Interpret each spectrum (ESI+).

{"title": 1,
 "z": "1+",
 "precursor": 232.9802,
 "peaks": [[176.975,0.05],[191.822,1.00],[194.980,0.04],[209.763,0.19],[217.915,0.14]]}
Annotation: Likely inorganic or metal-containing ion. A better scan would help confirm this. Confidence 0.78. Elutes at 18.3 min. Energy setting: 35.

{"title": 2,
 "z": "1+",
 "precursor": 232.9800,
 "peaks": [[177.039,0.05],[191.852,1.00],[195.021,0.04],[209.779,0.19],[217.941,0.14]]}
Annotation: Likely inorganic or metal-containing ion. Confidence 0.65. Elutes at 18.1 min. Energy setting: 35.

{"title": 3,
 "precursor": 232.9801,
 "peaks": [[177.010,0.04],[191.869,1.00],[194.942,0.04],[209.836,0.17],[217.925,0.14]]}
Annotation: Likely inorganic or metal-containing ion. A better scan would help confirm this. Confidence 0.78. Elutes at 18.2 min. Energy setting: 35.

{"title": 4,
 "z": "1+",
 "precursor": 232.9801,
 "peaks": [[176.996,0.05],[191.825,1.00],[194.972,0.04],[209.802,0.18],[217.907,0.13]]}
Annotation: Likely inorganic or metal-containing ion. A better scan would help confirm this. Confidence 0.78. Elutes at 18.4 min. Energy setting: 35.

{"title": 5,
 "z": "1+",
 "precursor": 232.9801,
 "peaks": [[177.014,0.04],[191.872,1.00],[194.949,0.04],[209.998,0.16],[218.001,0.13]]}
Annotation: Likely inorganic or metal-containing ion. Confidence 0.80. Elutes at 18.1 min. Energy setting: 35.

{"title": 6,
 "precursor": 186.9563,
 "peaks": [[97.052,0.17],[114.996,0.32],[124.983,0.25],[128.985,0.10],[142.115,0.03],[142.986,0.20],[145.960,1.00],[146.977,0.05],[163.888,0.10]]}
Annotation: Likely inorganic or metal-containing ion. A better scan would help confirm this. Confidence 0.78. Elutes at 18.4 min. Energy setting: 35.

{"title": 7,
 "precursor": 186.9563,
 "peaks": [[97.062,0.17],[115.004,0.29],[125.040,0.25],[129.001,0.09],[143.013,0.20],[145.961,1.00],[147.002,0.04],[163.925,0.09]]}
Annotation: Likely inorganic or metal-containing ion. A better scan would help confirm this. Confidence 0.78. Elutes at 18.2 min. Energy setting: 35.

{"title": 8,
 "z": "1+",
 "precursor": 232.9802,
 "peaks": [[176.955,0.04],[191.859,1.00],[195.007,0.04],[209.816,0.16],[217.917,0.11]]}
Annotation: Likely inorganic or metal-containing ion. A better scan would help confirm this. Confidence 0.78. Elutes at 18.2 min. Energy setting: 35.

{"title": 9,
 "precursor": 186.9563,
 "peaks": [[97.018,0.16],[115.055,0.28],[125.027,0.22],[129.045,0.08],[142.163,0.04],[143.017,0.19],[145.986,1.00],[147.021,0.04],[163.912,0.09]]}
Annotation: Likely inorganic or metal-containing ion. A better scan would help confirm this. Confidence 0.78. Elutes at 18.3 min. Energy setting: 35.

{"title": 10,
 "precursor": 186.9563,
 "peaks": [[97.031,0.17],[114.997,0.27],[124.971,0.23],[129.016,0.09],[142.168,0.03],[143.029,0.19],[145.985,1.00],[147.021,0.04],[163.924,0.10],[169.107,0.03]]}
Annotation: Likely inorganic or metal-containing ion. A better scan would help confirm this. Confidence 0.78. Elutes at 18.3 min. Energy setting: 35.

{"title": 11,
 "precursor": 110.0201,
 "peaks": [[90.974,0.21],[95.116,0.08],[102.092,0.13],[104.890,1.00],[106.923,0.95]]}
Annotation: Likely inorganic or metal-containing ion. Confidence 0.65. Elutes at 18.1 min. Energy setting: 35.

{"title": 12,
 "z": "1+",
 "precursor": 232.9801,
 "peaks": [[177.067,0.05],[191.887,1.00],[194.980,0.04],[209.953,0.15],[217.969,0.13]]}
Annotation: Likely inorganic or metal-containing ion. Confidence 0.65. Elutes at 18.3 min. Energy setting: 35.

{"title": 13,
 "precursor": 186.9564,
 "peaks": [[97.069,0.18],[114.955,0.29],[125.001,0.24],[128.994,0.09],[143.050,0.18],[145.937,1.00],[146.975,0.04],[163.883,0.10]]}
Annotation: Likely inorganic or metal-containing ion. A better scan would help confirm this. Confidence 0.78. Elutes at 18.3 min. Energy setting: 35.

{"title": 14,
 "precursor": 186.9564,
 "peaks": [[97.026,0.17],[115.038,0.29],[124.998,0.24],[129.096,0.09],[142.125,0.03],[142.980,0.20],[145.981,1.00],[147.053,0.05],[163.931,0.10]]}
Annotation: Likely inorganic or metal-containing ion. A better scan would help confirm this. Confidence 0.78. Elutes at 18.2 min. Energy setting: 35.

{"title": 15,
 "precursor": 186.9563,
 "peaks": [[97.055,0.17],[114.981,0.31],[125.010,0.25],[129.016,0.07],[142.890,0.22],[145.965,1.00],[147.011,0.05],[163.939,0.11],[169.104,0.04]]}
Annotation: Likely inorganic or metal-containing ion. A better scan would help confirm this. Confidence 0.78. Elutes at 18.1 min. Energy setting: 35.

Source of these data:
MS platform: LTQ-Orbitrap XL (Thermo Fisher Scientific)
Sample: blank or medium control
Data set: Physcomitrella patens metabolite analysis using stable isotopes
